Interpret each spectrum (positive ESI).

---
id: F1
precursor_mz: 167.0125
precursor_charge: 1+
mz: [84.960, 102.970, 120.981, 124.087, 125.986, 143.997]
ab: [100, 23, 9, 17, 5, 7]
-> Likely calcium adduct ion: CaC5H7N2O2+. (p = 0.89). Retention 479 s.

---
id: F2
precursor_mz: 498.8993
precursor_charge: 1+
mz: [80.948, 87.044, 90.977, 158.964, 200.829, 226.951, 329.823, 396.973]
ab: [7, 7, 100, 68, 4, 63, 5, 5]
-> Likely salt cluster ion: C7H3O10F6Na6+. (p = 0.96). Retention 480 s.

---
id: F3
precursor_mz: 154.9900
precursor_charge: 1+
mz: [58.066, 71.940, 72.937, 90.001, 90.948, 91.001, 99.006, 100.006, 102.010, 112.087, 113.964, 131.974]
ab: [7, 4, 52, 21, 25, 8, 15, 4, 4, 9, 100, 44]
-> Reads as inorganic or metal-containing ion. (p = 0.80). Retention 482 s.

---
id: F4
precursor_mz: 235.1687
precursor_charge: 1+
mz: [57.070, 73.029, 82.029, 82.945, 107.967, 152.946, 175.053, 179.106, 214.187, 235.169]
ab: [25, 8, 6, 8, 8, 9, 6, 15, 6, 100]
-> Tentatively 3,5-Ditert-butyl-4-hydroxybenzaldehyde, CC(C)(C)c1cc(C=O)cc(C(C)(C)C)c1O (C15H22O2, [M+H]+). (p = 0.56). Retention 489 s.
Candidates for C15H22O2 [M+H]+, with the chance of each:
3,5-Ditert-butyl-4-hydroxybenzaldehyde, CC(C)(C)c1cc(C=O)cc(C(C)(C)C)c1O: 0.56
3,5-Di-tert-butylsalicylaldehyde, CC(C)(C)c1cc(C=O)c(O)c(C(C)(C)C)c1: 0.18
4,5-ditert-butyl-2-hydroxybenzaldehyde, CC(C)(C)c1cc(O)c(C=O)cc1C(C)(C)C: 0.06
other: 0.20
Fragment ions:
57.070 = C4H9+ (C11H14O2 lost)
73.029 = C3H5O2+ (C12H18 lost)
179.106 = C11H15O2+ (C4H8 lost)
235.169 = C15H23O2+ precursor

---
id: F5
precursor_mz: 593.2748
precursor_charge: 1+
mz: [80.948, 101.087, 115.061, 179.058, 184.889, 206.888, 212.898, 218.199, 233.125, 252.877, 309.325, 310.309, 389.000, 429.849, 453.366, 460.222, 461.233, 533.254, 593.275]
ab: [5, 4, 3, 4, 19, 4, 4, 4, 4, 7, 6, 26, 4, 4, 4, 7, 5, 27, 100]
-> Losses from the precursor: C2H4O2 to 533.254, C5H8O4 to 461.233. No confident formula. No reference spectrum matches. Retention 482 s.

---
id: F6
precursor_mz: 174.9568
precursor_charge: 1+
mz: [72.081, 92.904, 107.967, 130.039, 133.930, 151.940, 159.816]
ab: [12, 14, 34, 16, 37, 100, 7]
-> Reads as inorganic or metal-containing ion. (p = 0.80). Retention 484 s.

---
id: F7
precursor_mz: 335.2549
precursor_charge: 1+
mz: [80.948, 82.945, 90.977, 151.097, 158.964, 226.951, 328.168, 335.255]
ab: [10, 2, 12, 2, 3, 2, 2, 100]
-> Composition C19H36NaO3+; not identified further. Another ion of the same compound would help confirm this. Retention 481 s.

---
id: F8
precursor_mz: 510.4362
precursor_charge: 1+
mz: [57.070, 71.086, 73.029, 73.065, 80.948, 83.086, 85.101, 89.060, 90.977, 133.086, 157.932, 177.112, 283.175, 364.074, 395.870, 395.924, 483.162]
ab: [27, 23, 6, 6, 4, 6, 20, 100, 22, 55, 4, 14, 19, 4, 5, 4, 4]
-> [M+NH4]+ of C27H56O7; a weak lead is CCCCCCCCCCCCCCCOCCOCCOCCOCCOCCOCCO or something close to it. Class: Organooxygen compounds. (p = 0.64). Retention 487 s.
Candidates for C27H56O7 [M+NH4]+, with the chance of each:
CCCCCCCCCCCCCCCOCCOCCOCCOCCOCCOCCO: 0.64
other: 0.36
Fragment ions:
57.070 = C4H9+
71.086 = C5H11+
73.029 = C3H5O2+
73.065 = C4H9O+
83.086 = C6H11+
85.101 = C6H13+
283.175 = C12H27O7+

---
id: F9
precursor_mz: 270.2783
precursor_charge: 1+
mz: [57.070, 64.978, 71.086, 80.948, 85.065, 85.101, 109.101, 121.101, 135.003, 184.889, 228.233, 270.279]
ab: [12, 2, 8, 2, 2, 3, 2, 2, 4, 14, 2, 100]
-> C17H36NO+; most likely C17H35NO as [M+H]+. No structure assigned. (p = 0.86). Retention 490 s.
Fragment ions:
57.070 = C4H9+
71.086 = C5H11+ (C12H25NO lost)
85.065 = C5H9O+ (C12H27N lost)
85.101 = C6H13+ (C11H23NO lost)
109.101 = C8H13+ (C9H23NO lost)
121.101 = C9H13+ (C8H23NO lost)
228.233 = C14H30NO+ (C3H6 lost)
270.279 = C17H36NO+ precursor

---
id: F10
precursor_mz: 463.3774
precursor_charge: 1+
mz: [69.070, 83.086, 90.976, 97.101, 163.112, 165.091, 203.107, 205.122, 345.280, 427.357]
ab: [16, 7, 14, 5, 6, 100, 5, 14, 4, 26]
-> [M+H]+ of C29H50O4; a weak lead is Cc1c(C)c2c(c(C)c1O)CCC(C)(CCCC(C)CCCC(C)(O)CCCC(C)(C)O)O2 or something close to it. Class: Prenol lipids. (p = 0.51). Retention 479 s.
Candidates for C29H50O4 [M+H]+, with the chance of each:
Cc1c(C)c2c(c(C)c1O)CCC(C)(CCCC(C)CCCC(C)(O)CCCC(C)(C)O)O2: 0.15
Cc1c(C)c2c(c(C)c1O)CCC(C)(CCCC(C)CC(O)CC(C)CCCC(C)(C)O)O2: 0.05
other: 0.80
Fragment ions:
69.070 = C5H9+
83.086 = C6H11+
97.101 = C7H13+
163.112 = C11H15O+
165.091 = C10H13O2+
203.107 = C13H15O2+
205.122 = C13H17O2+
345.280 = C23H37O2+ (C6H14O2 lost)
427.357 = C29H47O2+ (2 H2O lost)

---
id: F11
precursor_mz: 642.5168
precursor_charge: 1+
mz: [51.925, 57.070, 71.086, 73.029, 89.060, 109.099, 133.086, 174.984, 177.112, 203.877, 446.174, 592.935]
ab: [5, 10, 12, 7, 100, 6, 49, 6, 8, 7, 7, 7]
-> [M+NH4]+ of C33H68O10; a weak lead is CCCCCCCCCCCCCCCOCCOCCOCCOCCOCCOCCOCCOCCOCCO or something close to it. Class: Organooxygen compounds. (p = 0.56). Retention 483 s.
Candidates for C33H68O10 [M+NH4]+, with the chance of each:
CCCCCCCCCCCCCCCOCCOCCOCCOCCOCCOCCOCCOCCOCCO: 0.56
other: 0.44
Fragment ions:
57.070 = C4H9+
71.086 = C5H11+
73.029 = C3H5O2+
89.060 = C4H9O2+
133.086 = C6H13O3+
177.112 = C8H17O4+

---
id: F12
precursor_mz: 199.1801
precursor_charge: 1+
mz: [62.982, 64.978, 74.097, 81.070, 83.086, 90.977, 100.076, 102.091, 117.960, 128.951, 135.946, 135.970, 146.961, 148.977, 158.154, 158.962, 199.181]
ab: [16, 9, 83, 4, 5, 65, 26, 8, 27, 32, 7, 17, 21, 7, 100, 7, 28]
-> Best ion formula, uncertain: C11H23N2O+. (p = 0.64). Retention 480 s.
Fragment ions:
74.097 = C4H12N+ (C7H11NO lost)
81.070 = C6H9+ (C5H14N2O lost)
83.086 = C6H11+ (C5H12N2O lost)
100.076 = C5H10NO+ (C6H13N lost)
102.091 = C5H12NO+ (C6H11N lost)
158.154 = C9H20NO+ (C2H3N lost)
199.181 = C11H23N2O+ precursor

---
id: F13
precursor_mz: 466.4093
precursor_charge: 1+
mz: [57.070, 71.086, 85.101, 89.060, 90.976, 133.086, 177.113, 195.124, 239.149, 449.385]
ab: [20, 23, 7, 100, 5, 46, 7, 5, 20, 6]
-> [M+NH4]+ of C25H52O6; a weak lead is CCCCCCCCCCCCCCCOCCOCCOCCOCCOCCO or something close to it. (p = 0.55). Retention 489 s.
Candidates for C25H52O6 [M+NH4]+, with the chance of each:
CCCCCCCCCCCCCCCOCCOCCOCCOCCOCCO: 0.55
other: 0.45
Fragment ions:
57.070 = C4H9+
71.086 = C5H11+
85.101 = C6H13+
239.149 = C10H23O6+
449.385 = C25H53O6+ (NH3 lost)

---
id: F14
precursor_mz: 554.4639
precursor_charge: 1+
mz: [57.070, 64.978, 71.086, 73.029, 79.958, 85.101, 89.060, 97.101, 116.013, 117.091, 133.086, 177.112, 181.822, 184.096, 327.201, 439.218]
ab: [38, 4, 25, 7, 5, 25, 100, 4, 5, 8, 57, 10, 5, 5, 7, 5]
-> [M+NH4]+ of C29H60O8; a weak lead is CCCCCCCCCCCCCCCOCCOCCOCCOCCOCCOCCOCCO or something close to it. Class: Organooxygen compounds. (p = 0.63). Retention 485 s.
Candidates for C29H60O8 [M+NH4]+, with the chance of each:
CCCCCCCCCCCCCCCOCCOCCOCCOCCOCCOCCOCCO: 0.63
other: 0.37
Fragment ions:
57.070 = C4H9+
71.086 = C5H11+
73.029 = C3H5O2+
85.101 = C6H13+
97.101 = C7H13+
117.091 = C6H13O2+
327.201 = C14H31O8+

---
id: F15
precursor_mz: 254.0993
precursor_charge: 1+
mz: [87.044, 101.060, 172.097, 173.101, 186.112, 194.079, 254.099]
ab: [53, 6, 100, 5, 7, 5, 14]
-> Tentatively 2-[acetyl(2-acetyloxyethyl)amino]ethyl acetate, CC(=O)OCCN(CCOC(C)=O)C(C)=O (C10H17NO5, [M+Na]+). Class: Carboxylic acids and derivatives. (p = 0.65). Retention 484 s.
Candidates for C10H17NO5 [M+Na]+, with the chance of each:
2-[acetyl(2-acetyloxyethyl)amino]ethyl acetate, CC(=O)OCCN(CCOC(C)=O)C(C)=O: 0.65
other: 0.35
Fragment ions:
87.044 = C4H7O2+ (C6H10NNaO3 lost)
101.060 = C5H9O2+ (C5H8NNaO3 lost)
172.097 = C8H14NO3+ (C2H3NaO2 lost)
186.112 = C9H16NO3+ (CHNaO2 lost)
194.079 = C8H13NNaO3+ (C2H4O2 lost)
254.099 = C10H17NNaO5+ precursor

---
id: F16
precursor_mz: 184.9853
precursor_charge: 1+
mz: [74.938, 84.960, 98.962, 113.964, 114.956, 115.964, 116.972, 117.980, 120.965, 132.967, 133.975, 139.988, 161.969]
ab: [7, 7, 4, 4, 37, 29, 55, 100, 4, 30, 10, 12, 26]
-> Reads as inorganic or metal-containing ion. (p = 0.80). Retention 482 s.

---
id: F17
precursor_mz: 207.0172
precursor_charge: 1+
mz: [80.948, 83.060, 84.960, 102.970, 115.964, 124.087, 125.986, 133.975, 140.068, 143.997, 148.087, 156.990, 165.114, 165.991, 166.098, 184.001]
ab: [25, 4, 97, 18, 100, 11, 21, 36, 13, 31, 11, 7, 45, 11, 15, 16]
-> Reads as inorganic or metal-containing ion. A better scan would help confirm this. (p = 0.78). Retention 486 s.

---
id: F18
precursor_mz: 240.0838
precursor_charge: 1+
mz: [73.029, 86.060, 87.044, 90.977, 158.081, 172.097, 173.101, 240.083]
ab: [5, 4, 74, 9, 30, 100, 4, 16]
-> C9H15NNaO5+; most likely C9H15NO5 as [M+Na]+. No structure assigned. Another ion of the same compound would help confirm this. (p = 0.76). Retention 480 s.
Fragment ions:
73.029 = C3H5O2+ (C6H10NNaO3 lost)
86.060 = C4H8NO+ (C5H7NaO4 lost)
87.044 = C4H7O2+ (C5H8NNaO3 lost)
158.081 = C7H12NO3+ (C2H3NaO2 lost)
172.097 = C8H14NO3+ (CHNaO2 lost)
240.083 = C9H15NNaO5+ precursor

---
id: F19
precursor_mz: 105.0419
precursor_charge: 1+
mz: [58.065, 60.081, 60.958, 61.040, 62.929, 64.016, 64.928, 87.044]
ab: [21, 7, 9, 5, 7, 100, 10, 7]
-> No confident formula. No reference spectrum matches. Retention 486 s.

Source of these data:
Organism or sample type: Mus musculus
Acquired on: Q Exactive
Preparation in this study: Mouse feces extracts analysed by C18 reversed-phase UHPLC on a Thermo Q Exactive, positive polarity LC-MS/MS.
Medium: normal chow diet
Material: feces
Genotype: wild type
Data set: SEED - Fpr1
